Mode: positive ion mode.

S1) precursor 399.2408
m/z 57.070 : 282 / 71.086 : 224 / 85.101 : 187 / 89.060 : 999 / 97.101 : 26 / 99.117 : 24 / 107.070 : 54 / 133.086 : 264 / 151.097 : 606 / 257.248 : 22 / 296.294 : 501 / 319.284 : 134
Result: Likely formula C18H38O7S ([M+H]+, ion C18H39O7S+). Estimated probability 0.87. Observed at 6.3 min.
Fragment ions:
m/z 319.284 C18H39O4+
m/z 151.097 C6H15O4+
m/z 133.086 C6H13O3+
m/z 107.070 C4H11O3+
m/z 89.060 C4H9O2+
m/z 85.101 C6H13+
m/z 71.086 C5H11+
m/z 57.070 C4H9+
Possible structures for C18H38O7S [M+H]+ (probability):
2-[2-(2-dodecoxyethoxy)ethoxy]ethyl hydrogen sulfate, CCCCCCCCCCCCOCCOCCOCCOS(=O)(=O)O: 48%
other: 52%

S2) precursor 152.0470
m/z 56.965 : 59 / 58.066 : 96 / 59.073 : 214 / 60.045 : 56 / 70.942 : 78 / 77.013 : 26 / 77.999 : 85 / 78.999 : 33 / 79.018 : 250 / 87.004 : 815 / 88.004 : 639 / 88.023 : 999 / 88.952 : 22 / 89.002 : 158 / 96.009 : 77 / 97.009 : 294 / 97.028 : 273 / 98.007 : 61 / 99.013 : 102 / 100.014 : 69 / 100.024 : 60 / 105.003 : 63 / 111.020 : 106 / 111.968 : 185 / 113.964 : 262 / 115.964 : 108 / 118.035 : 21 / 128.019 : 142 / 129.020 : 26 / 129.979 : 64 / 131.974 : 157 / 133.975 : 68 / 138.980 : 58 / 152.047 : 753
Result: Fragments with one fitting formula: 97.028 C5H5O2+, 79.018 C5H3O+, 60.045 C2H6NO+, 58.066 C3H8N+. No confident formula. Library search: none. Observed at 6.1 min.

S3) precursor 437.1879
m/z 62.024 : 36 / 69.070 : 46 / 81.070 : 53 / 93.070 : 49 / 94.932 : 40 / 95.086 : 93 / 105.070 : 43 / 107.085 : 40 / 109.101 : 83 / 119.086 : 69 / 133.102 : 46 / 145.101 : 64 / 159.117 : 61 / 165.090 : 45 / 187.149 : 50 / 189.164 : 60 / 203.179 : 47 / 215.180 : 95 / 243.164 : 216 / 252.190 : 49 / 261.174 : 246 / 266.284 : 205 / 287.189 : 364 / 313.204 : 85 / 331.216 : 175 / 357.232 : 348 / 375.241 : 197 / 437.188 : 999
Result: Precursor loses SO3 to 357.232. Fragments with one fitting formula: 159.117 C12H15+, 145.101 C11H13+, 133.102 C10H13+, 119.086 C9H11+, 109.101 C8H13+, 107.085 C8H11+, 105.070 C8H9+, 95.086 C7H11+, 93.070 C7H9+, 81.070 C6H9+, 69.070 C5H9+. No confident formula. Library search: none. Observed at 6.4 min.

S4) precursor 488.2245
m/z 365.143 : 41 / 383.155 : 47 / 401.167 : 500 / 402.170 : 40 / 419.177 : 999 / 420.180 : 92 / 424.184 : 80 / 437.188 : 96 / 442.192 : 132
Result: Candidate ion formulas, none certain: C19H39NO11P+ (score 0.16, explains 82%). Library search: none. Observed at 6.1 min.

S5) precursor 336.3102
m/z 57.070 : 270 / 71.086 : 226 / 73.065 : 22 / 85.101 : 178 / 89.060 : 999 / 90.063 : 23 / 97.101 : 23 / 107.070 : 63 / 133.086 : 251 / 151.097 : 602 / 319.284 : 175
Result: [M+NH4]+ of C18H38O4; probably Triethylene Glycol Monododecyl Ether, CCCCCCCCCCCCOCCOCCOCCO or a near isomer. Class: Organooxygen compounds. Estimated probability 0.71. Observed at 6.3 min.
Fragment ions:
m/z 319.284 C18H39O4+
m/z 151.097 C6H15O4+
m/z 107.070 C4H11O3+
m/z 85.101 C6H13+
m/z 71.086 C5H11+
m/z 57.070 C4H9+
Possible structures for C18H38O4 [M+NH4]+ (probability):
Triethylene Glycol Monododecyl Ether, CCCCCCCCCCCCOCCOCCOCCO: 71%
2-[2-[2-(10-methylundecoxy)ethoxy]ethoxy]ethanol, CC(C)CCCCCCCCCOCCOCCOCCO: 6%
2-[2-[2-(3-methylundecoxy)ethoxy]ethoxy]ethanol, CCCCCCCCC(C)CCOCCOCCOCCO: 5%
2-[2-[2-(9-methylundecoxy)ethoxy]ethoxy]ethanol, CCC(C)CCCCCCCCOCCOCCOCCO: 4%
2-[2-[2-(5-methylundecoxy)ethoxy]ethoxy]ethanol, CCCCCCC(C)CCCCOCCOCCOCCO: 3%
other: 11%

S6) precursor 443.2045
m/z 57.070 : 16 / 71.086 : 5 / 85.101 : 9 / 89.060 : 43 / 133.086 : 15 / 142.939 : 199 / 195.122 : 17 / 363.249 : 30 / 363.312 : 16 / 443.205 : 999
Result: Precursor loses SO3 to 363.249. Fragments with one fitting formula: 89.060 C4H9O2+, 57.070 C4H9+. Commonly read as 89.060 (polyethylene glycol unit), though other structures fit. No confident formula. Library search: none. Observed at 6.3 min.

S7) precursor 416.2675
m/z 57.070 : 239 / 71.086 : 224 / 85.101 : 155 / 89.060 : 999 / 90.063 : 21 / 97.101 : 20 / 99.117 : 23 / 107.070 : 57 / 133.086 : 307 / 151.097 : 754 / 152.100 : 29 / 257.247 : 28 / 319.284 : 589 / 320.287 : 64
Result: Tentatively 2-[2-(2-dodecoxyethoxy)ethoxy]ethyl hydrogen sulfate, CCCCCCCCCCCCOCCOCCOCCOS(=O)(=O)O or a related isomer (C18H38O7S, [M+NH4]+). Class: Organic sulfuric acids and derivatives. Estimated probability 0.70. Observed at 6.3 min.
Fragment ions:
m/z 319.284 C18H39O4+
m/z 151.097 C6H15O4+
m/z 133.086 C6H13O3+
m/z 107.070 C4H11O3+
m/z 89.060 C4H9O2+
m/z 85.101 C6H13+
m/z 71.086 C5H11+
m/z 57.070 C4H9+
Possible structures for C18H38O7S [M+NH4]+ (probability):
2-[2-(2-dodecoxyethoxy)ethoxy]ethyl hydrogen sulfate, CCCCCCCCCCCCOCCOCCOCCOS(=O)(=O)O: 70%
other: 30%

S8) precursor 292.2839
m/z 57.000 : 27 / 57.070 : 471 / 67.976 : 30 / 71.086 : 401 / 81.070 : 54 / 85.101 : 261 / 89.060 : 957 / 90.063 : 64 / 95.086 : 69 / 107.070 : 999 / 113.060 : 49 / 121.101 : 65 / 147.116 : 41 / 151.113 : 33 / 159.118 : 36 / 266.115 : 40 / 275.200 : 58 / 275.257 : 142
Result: Tentatively 2-(2-dodecoxyethoxy)ethanol, CCCCCCCCCCCCOCCOCCO or a related isomer (C16H34O3, [M+NH4]+). Class: Organooxygen compounds. Estimated probability 0.56. Observed at 6.3 min.
Fragment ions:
m/z 275.257 C16H35O3+
m/z 121.101 C9H13+
m/z 107.070 C4H11O3+
m/z 95.086 C7H11+
m/z 85.101 C6H13+
m/z 81.070 C6H9+
m/z 71.086 C5H11+
m/z 57.070 C4H9+
Possible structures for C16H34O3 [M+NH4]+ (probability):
2-(2-dodecoxyethoxy)ethanol, CCCCCCCCCCCCOCCOCCO: 56%
other: 44%

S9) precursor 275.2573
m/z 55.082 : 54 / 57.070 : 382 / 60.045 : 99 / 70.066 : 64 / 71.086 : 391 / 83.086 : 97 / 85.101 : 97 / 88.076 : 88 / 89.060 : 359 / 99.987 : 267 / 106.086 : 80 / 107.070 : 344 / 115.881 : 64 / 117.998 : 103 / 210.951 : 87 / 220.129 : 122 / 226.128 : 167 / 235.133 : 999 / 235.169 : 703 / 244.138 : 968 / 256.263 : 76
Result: The ion is C16H35O3+. This ion alone may not settle the call. Observed at 6.3 min.

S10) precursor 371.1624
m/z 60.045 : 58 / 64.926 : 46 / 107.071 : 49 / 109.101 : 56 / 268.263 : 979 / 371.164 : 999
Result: Fragments with one fitting formula: 109.101 C8H13+, 107.071 C4H11O3+, 60.045 C2H6NO+. No confident formula. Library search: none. Observed at 6.3 min.

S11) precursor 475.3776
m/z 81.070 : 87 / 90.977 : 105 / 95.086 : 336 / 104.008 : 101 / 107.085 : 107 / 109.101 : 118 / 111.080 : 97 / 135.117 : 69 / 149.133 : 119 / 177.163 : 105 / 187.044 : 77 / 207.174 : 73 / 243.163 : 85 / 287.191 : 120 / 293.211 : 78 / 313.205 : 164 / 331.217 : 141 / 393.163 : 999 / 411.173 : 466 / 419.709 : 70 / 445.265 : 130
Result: Best ion formula, uncertain: C30H51O4+. Some main peaks are unassigned, so the spectrum may be mixed. Observed at 6.3 min.

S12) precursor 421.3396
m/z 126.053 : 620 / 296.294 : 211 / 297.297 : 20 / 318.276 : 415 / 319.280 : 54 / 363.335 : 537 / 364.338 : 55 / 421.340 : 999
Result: [M+Na]+ of C23H46N2O3; probably pendecamaine, CCCCCCCCCCCCCCCC(=O)NCCC[N+](C)(C)CC(=O)[O-] or a near isomer. Estimated probability 0.78. Observed at 6.2 min.
Fragment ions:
m/z 421.340 C23H46N2NaO3+ precursor
m/z 363.335 C21H44N2NaO+
m/z 318.276 C19H37NNaO+
m/z 296.294 C19H38NO+
m/z 126.053 C4H9NNaO2+
Possible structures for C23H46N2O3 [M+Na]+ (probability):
pendecamaine, CCCCCCCCCCCCCCCC(=O)NCCC[N+](C)(C)CC(=O)[O-]: 78%
other: 22%

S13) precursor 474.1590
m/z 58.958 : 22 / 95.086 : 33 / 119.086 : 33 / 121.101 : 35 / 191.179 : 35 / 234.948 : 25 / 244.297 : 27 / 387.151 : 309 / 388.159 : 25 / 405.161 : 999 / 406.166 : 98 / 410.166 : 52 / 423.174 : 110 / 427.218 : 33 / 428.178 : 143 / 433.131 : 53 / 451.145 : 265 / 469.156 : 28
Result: Candidate ion formulas, none certain: C18H29NNaO12+ (score 0.09, explains 62%). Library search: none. Observed at 6.0 min.

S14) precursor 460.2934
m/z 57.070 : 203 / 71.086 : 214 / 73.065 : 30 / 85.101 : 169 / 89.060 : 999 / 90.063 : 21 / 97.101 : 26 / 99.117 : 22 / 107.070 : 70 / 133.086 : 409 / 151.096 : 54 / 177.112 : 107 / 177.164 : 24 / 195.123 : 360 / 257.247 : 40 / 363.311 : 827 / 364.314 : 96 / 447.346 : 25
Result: Tentatively CCCCCCCCCCCCOCCOCCOCCOCCOS(=O)(=O)O or a related isomer (C20H42O8S, [M+NH4]+). Estimated probability 0.56. Observed at 6.4 min.
Fragment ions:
m/z 363.311 C20H43O5+
m/z 195.123 C8H19O5+
m/z 177.112 C8H17O4+
m/z 151.096 C6H15O4+
m/z 133.086 C6H13O3+
m/z 107.070 C4H11O3+
m/z 89.060 C4H9O2+
m/z 85.101 C6H13+
m/z 71.086 C5H11+
m/z 57.070 C4H9+
Possible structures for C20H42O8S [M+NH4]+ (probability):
CCCCCCCCCCCCOCCOCCOCCOCCOS(=O)(=O)O: 56%
other: 44%

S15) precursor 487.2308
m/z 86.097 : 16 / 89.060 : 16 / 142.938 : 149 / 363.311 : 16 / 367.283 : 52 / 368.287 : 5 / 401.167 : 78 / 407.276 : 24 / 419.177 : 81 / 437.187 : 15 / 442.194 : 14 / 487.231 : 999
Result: Precursor loses SO3 to 407.276. Fragments with one fitting formula: 89.060 C4H9O2+, 86.097 C5H12N+. No confident formula. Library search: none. Observed at 6.4 min.

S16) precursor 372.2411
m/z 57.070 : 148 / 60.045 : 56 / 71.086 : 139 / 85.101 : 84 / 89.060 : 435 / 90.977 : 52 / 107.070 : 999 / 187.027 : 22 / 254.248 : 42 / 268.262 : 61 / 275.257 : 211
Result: [M+NH4]+ of C16H34O6S; probably 2-(2-dodecoxyethoxy)ethyl hydrogen sulfate, CCCCCCCCCCCCOCCOCCOS(=O)(=O)O or a near isomer. Class: Organic sulfuric acids and derivatives. Estimated probability 0.73. Observed at 6.3 min.
Fragment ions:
m/z 275.257 C16H35O3+
m/z 107.070 C4H11O3+
m/z 89.060 C4H9O2+
m/z 85.101 C6H13+
m/z 71.086 C5H11+
m/z 57.070 C4H9+
Possible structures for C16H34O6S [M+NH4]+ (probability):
2-(2-dodecoxyethoxy)ethyl hydrogen sulfate, CCCCCCCCCCCCOCCOCCOS(=O)(=O)O: 73%
other: 27%

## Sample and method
Organism: Mus musculus
MS platform: Q Exactive
Preparation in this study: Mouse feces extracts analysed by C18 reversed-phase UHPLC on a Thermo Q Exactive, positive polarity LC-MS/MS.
Run details: material: feces; genotype: ob/ob leptin-deficient; medium: normal chow diet
Project: SEED - Fpr1
